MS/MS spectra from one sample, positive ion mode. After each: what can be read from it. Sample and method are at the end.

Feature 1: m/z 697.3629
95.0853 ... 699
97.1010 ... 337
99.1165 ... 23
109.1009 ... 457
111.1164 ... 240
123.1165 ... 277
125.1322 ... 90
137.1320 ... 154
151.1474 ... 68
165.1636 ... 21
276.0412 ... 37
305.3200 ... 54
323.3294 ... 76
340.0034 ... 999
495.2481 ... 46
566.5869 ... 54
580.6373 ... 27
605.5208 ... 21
By mass alone: 151.1474 C11H19+, 137.1320 C10H17+, 125.1322 C9H17+, 123.1165 C9H15+, 111.1164 C8H15+, 109.1009 C8H13+, 97.1010 C7H13+, 95.0853 C7H11+. No formula scored well. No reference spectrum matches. Retention time: 60.2 min.

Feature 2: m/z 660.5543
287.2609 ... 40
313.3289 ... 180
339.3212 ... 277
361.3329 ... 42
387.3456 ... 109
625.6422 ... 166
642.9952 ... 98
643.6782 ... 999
Ion formula C41H74NO5+; adduct and structure open. A better scan would help confirm this. Some main peaks are unassigned, so the spectrum may be mixed. Retention time: 60.3 min.

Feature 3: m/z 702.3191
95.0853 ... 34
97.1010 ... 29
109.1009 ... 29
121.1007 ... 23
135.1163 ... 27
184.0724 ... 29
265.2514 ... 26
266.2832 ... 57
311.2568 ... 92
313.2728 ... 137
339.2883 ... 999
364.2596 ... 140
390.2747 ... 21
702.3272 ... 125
Ranked ion formulas (unconfirmed): C29H52NO18+ (score 0.10, explains 100%). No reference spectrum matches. Retention time: 60.3 min.

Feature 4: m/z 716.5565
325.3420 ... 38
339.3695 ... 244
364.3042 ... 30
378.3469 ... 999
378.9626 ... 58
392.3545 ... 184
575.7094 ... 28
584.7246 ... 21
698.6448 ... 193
Ion C40H79NO7P+, likely [M+H]+ of C40H78NO7P; structure open. Class: Glycerophospholipids. A better scan would help confirm this. Retention time: 60.4 min.

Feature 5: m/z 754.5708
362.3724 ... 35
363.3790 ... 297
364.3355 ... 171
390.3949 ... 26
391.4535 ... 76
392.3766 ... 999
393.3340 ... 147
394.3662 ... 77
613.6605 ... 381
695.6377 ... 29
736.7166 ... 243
Ion formula C43H81NO7P+; adduct and structure open. A better scan would help confirm this. Some main peaks are unassigned, so the spectrum may be mixed. Retention time: 60.5 min.

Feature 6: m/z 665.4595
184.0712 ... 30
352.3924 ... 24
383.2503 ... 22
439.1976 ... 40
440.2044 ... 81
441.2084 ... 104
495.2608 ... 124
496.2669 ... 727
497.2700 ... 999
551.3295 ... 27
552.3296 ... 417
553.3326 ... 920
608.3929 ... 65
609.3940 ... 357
Tentative composition C42H64O4P+. The selected precursor is its M+2 isotope peak. Retention time: 60.6 min.

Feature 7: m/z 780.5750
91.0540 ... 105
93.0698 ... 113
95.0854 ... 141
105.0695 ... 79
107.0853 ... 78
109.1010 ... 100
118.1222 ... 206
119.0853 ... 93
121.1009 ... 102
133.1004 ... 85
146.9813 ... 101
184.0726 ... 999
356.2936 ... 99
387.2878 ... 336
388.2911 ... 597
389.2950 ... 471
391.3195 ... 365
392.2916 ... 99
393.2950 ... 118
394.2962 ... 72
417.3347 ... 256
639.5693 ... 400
By mass alone: 133.1004 C10H13+, 121.1009 C9H13+, 119.0853 C9H11+, 118.1222 C6H16NO+, 109.1010 C8H13+, 107.0853 C8H11+, 105.0695 C8H9+, 95.0854 C7H11+, 93.0698 C7H9+, 91.0540 C7H7+. No formula scored well. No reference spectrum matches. Retention time: 60.6 min.

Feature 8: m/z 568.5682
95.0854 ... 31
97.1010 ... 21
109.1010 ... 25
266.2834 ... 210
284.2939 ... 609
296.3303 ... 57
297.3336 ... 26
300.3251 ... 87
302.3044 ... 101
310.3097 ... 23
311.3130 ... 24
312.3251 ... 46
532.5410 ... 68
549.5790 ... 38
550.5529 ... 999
Reads as inorganic or metal-containing ion. A better scan would help confirm this. Retention time: 60.7 min.

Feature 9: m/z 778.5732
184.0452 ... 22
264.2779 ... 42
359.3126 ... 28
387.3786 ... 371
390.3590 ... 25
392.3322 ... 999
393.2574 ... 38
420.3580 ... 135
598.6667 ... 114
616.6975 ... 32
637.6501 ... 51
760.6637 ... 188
Ion formula C45H81NO7P+; adduct and structure open. A better scan would help confirm this. Retention time: 60.8 min.
Fragment ions: 392.3322: C28H42N+

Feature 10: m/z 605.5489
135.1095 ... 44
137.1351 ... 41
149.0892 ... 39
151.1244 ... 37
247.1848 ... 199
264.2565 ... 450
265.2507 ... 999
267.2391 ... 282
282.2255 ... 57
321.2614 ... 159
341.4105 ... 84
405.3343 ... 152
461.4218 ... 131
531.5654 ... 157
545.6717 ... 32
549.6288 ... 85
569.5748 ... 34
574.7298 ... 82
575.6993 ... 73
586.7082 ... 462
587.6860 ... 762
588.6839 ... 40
Tentative composition C39H73O4+. Retention time: 60.9 min.

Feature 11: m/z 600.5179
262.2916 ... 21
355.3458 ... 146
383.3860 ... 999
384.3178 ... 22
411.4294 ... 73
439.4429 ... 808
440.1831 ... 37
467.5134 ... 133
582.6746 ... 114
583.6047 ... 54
Ion C35H70NO6+, likely [M+NH4]+ of C35H66O6; structure open. Class: Glycerolipids. A better scan would help confirm this. Retention time: 60.9 min.
Fragment ions: 383.3860: C25H51O2+

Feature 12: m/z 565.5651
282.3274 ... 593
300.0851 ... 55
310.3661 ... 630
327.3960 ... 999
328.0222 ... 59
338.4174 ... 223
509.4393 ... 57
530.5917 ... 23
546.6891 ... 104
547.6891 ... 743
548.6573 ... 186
Ion formula C36H73N2O2+; adduct and structure open. A better scan would help confirm this. Retention time: 60.9 min.

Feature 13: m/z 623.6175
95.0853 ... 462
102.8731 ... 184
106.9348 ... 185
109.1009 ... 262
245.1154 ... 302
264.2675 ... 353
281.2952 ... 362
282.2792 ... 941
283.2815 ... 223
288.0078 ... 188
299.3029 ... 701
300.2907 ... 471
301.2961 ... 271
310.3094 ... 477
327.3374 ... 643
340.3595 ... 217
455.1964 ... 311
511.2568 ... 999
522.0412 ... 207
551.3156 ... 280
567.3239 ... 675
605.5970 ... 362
Reads as inorganic or metal-containing ion. A better scan would help confirm this. Retention time: 61.1 min.

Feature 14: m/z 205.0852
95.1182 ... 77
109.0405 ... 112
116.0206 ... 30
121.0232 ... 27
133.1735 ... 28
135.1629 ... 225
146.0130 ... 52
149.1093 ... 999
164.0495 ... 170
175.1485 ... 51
Ion formula C12H13O3+; adduct and structure open. A better scan would help confirm this. Some main peaks are unassigned, so the spectrum may be mixed. Retention time: 61.2 min.

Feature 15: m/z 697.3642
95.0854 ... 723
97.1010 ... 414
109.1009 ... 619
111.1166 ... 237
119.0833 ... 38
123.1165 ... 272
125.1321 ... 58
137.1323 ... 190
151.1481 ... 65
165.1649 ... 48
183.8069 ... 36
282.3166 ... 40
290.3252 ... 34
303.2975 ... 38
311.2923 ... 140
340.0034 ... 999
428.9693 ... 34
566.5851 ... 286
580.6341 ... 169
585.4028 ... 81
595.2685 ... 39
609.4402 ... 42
By mass alone: 151.1481 C11H19+, 137.1323 C10H17+, 125.1321 C9H17+, 123.1165 C9H15+, 111.1166 C8H15+, 109.1009 C8H13+, 97.1010 C7H13+, 95.0854 C7H11+. No formula scored well. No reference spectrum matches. Retention time: 61.3 min.

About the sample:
Sample origin: Homo sapiens
Mass spectrometer: LTQ Orbitrap Velos
Study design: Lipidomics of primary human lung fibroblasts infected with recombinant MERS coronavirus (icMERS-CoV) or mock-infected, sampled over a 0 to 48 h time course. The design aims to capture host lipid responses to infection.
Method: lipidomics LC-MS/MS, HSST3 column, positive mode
Time: 12 h
Treatment: mock infection (control)
Material: primary lung fibroblasts
Dataset: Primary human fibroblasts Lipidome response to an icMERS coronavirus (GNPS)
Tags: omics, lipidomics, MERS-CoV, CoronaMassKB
